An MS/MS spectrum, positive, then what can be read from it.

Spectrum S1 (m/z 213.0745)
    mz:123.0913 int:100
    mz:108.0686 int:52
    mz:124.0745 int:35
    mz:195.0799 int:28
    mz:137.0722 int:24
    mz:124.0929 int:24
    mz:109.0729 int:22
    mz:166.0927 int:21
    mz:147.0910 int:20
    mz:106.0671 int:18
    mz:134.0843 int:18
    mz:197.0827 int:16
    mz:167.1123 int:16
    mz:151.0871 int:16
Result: Best ion formula, uncertain: C6H14KN4O2+. This ion alone may not settle the call. Some main peaks are unassigned, so the spectrum may be mixed. Observed at 0.3 min.

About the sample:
Organism or sample type: Solanum tuberosum
Instrument: maXis Impact
Study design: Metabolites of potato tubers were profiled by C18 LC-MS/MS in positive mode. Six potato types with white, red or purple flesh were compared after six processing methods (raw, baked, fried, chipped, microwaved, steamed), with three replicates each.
Material: potato tuber
Flesh color: Purple
Treatment: Chips
Method: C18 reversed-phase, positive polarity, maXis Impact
Strain: Purple Majesty
Title: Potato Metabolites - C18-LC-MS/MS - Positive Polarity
Keywords: Potato metabolites
